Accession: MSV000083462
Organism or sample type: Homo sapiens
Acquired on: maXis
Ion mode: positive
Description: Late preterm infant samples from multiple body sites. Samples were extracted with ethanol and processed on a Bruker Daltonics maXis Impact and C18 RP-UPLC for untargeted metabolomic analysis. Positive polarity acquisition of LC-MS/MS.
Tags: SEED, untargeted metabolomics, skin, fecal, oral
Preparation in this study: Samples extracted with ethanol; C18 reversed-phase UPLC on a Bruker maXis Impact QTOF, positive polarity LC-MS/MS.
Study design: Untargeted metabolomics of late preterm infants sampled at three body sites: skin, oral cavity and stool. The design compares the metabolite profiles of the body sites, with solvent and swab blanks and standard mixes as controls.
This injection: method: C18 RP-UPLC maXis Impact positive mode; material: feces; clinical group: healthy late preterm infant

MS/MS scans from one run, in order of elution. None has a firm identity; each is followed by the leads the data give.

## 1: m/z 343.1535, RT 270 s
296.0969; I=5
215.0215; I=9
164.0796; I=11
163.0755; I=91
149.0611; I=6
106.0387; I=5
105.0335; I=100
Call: Tentatively Di(propylene glycol) dibenzoate, CC(COCC(C)OC(=O)c1ccccc1)OC(=O)c1ccccc1 (C20H22O5, [M+H]+). Confidence 0.60.
Candidates for C20H22O5 [M+H]+, with the chance of each: Di(propylene glycol) dibenzoate, CC(COCC(C)OC(=O)c1ccccc1)OC(=O)c1ccccc1: 0.60 | 2-(2-benzoyloxypropoxy)propyl benzoate, CC(COC(=O)c1ccccc1)OCC(C)OC(=O)c1ccccc1: 0.11 | 3-(3-benzoyloxypropoxy)propyl benzoate, O=C(OCCCOCCCOC(=O)c1ccccc1)c1ccccc1: 0.10 | 2-(1-benzoyloxypropan-2-yloxy)propyl benzoate, CC(COC(=O)c1ccccc1)OC(C)COC(=O)c1ccccc1: 0.09 | none of these: 0.10

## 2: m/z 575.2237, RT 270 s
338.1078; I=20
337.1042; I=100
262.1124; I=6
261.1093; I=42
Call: Ion formula probably C31H36NaO9+. Confidence 0.60.

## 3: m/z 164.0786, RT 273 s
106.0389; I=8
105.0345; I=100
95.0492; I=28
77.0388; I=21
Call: Composition C10H11O2+; not identified further. What was isolated is the M+1 isotope of that ion.

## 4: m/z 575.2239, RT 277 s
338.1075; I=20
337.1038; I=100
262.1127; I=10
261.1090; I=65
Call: Ion formula probably C31H36NaO9+. Confidence 0.60.

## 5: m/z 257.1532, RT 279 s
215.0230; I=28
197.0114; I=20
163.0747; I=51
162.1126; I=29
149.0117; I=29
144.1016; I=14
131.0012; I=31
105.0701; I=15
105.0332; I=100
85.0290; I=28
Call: Composition C17H21O2+; not identified further.

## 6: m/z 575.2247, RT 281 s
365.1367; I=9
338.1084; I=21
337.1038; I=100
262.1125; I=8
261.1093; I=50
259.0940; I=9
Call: Ion formula probably C31H36NaO9+. Confidence 0.60.

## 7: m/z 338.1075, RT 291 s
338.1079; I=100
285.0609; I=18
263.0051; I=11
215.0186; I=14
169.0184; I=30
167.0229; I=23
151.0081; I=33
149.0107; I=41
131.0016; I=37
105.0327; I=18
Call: Ion formula probably C18H18NaO5+. What was isolated is the M+1 isotope of that ion.

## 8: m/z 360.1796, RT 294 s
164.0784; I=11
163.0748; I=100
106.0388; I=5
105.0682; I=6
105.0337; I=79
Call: Tentatively Di(propylene glycol) dibenzoate, CC(COCC(C)OC(=O)c1ccccc1)OC(=O)c1ccccc1 (C20H22O5, [M+NH4]+). Confidence 0.63.
Candidates for C20H22O5 [M+NH4]+, with the chance of each: Di(propylene glycol) dibenzoate, CC(COCC(C)OC(=O)c1ccccc1)OC(=O)c1ccccc1: 0.63 | 2-(2-benzoyloxypropoxy)propyl benzoate, CC(COC(=O)c1ccccc1)OCC(C)OC(=O)c1ccccc1: 0.14 | 2-(1-benzoyloxypropan-2-yloxy)propyl benzoate, CC(COC(=O)c1ccccc1)OC(C)COC(=O)c1ccccc1: 0.06 | 3-(3-benzoyloxypropoxy)propyl benzoate, O=C(OCCCOCCCOC(=O)c1ccccc1)c1ccccc1: 0.04 | none of these: 0.13

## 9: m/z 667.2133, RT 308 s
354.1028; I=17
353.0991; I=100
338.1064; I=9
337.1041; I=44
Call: Tentative formulas, best first: C36H36NaO11+ 0.65. If right, neutral C36H36O11, [M+Na]+. Under C36H36NaO11+: assigned ions: 353.0991 C18H18NaO6+, 337.1041 C18H18NaO5+. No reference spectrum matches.

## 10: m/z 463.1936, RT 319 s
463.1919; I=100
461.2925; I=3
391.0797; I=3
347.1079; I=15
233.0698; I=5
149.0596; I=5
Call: Composition C22H32NaO9+; not identified further. A better scan would help confirm this.

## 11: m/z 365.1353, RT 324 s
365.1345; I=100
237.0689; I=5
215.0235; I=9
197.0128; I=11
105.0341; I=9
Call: Ion formula probably C20H22NaO5+. A better scan would help confirm this.

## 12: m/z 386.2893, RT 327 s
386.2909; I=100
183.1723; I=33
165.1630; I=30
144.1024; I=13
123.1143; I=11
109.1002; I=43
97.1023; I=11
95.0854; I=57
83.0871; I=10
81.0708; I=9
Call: Probably CAR 14:1;O, C21H39NO5, as [M+H]+. A better scan would help confirm this. Confidence 0.74.

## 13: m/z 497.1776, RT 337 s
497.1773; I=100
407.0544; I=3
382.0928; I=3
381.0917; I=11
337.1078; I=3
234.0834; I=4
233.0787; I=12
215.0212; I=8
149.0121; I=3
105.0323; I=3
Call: Composition C25H30NaO9+; not identified further. A better scan would help confirm this.

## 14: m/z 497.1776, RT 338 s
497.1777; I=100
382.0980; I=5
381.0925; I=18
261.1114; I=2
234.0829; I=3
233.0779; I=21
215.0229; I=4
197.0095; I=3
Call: Likely formula C25H30O9 ([M+Na]+, ion C25H30NaO9+).

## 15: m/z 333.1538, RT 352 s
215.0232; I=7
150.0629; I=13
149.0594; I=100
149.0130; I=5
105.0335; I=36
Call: Tentative formulas, best first: C15H25O8+ 0.39. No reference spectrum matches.

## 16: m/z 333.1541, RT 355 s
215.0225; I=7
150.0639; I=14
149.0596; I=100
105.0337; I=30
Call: Tentative formulas, best first: C15H25O8+ 0.25. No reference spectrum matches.

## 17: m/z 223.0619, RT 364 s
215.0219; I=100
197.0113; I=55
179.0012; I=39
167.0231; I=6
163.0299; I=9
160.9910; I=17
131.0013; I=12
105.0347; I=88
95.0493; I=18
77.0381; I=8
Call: Low-mass fragments fit 95.0493 C6H7O+, 77.0381 C6H5+. No formula scored well. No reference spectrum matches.

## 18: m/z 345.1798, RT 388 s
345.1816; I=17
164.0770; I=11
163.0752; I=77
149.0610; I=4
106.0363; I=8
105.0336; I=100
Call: Likely formula C15H31O5P ([M+Na]+, ion C15H31NaO5P+). A better scan would help confirm this. Confidence 0.73.
Candidates for C15H31O5P [M+Na]+, with the chance of each: butyl 3-dibutoxyphosphorylpropanoate, CCCCOC(=O)CCP(=O)(OCCCC)OCCCC: 0.33 | butyl 2-dibutoxyphosphorylpropanoate, CCCCOC(=O)C(C)P(=O)(OCCCC)OCCCC: 0.05 | none of these: 0.62

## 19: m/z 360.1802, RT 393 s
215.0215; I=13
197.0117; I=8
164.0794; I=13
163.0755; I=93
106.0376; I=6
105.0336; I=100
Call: Main product ions: 163.0755 C10H11O2+, 105.0336 C7H5O+. Tentatively Di(propylene glycol) dibenzoate, CC(COCC(C)OC(=O)c1ccccc1)OC(=O)c1ccccc1 (C20H22O5, [M+NH4]+). Likely class: Benzene and substituted derivatives. Confidence 0.62.
Candidates for C20H22O5 [M+NH4]+, with the chance of each: Di(propylene glycol) dibenzoate, CC(COCC(C)OC(=O)c1ccccc1)OC(=O)c1ccccc1: 0.62 | 2-(2-benzoyloxypropoxy)propyl benzoate, CC(COC(=O)c1ccccc1)OCC(C)OC(=O)c1ccccc1: 0.14 | 2-(1-benzoyloxypropan-2-yloxy)propyl benzoate, CC(COC(=O)c1ccccc1)OC(C)COC(=O)c1ccccc1: 0.06 | 3-(3-benzoyloxypropoxy)propyl benzoate, O=C(OCCCOCCCOC(=O)c1ccccc1)c1ccccc1: 0.04 | none of these: 0.14

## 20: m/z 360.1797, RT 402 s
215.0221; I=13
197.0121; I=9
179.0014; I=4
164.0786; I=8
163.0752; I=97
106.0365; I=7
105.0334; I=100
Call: Tentatively Di(propylene glycol) dibenzoate, CC(COCC(C)OC(=O)c1ccccc1)OC(=O)c1ccccc1 (C20H22O5, [M+NH4]+). Confidence 0.62.
Candidates for C20H22O5 [M+NH4]+, with the chance of each: Di(propylene glycol) dibenzoate, CC(COCC(C)OC(=O)c1ccccc1)OC(=O)c1ccccc1: 0.62 | 2-(2-benzoyloxypropoxy)propyl benzoate, CC(COC(=O)c1ccccc1)OCC(C)OC(=O)c1ccccc1: 0.14 | 2-(1-benzoyloxypropan-2-yloxy)propyl benzoate, CC(COC(=O)c1ccccc1)OC(C)COC(=O)c1ccccc1: 0.06 | 3-(3-benzoyloxypropoxy)propyl benzoate, O=C(OCCCOCCCOC(=O)c1ccccc1)c1ccccc1: 0.04 | none of these: 0.14

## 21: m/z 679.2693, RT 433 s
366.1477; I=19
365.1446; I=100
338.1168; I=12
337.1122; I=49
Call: Tentative formulas, best first: C32H43N2O14+ 0.40. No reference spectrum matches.

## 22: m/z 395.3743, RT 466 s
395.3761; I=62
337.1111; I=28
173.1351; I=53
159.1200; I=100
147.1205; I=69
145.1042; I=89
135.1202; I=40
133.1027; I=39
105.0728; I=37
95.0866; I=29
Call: No formula scored well. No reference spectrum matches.

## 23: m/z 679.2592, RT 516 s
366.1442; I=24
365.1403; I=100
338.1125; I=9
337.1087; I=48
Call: Tentative formulas, best first: C34H39N4O11+ 0.08. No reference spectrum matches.

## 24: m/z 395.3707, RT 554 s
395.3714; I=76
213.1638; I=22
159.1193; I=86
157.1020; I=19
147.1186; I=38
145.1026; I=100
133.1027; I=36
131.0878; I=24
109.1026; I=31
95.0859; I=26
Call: Low-mass fragments fit 95.0859 C7H11+. No formula scored well. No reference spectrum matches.

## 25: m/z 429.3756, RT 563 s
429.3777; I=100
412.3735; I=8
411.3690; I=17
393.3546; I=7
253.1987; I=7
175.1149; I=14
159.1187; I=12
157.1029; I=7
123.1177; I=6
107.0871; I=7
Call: Precursor loses 2 H2O to 393.3546. No formula scored well. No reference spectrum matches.

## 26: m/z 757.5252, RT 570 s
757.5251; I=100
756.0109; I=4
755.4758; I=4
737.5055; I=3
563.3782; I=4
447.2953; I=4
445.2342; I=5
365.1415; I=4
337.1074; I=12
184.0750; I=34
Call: Ion formula probably C42H75N2NaO6P+. This ion alone may not settle the call. Confidence 0.83.

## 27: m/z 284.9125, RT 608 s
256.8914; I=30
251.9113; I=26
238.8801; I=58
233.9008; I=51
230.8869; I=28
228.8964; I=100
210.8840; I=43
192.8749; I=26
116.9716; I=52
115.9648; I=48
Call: Reads as inorganic or metal-containing ion. Confidence 0.80.

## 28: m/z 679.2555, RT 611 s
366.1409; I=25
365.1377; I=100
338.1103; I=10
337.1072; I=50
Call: No formula scored well. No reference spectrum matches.

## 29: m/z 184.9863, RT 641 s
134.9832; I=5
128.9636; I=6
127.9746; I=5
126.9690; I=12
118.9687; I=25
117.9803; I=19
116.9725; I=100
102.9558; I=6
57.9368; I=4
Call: Reads as inorganic or metal-containing ion. Confidence 0.80.

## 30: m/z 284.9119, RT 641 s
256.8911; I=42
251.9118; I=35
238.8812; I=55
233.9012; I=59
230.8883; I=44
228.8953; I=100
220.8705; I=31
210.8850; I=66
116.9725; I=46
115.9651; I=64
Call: Reads as inorganic or metal-containing ion. Confidence 0.80.
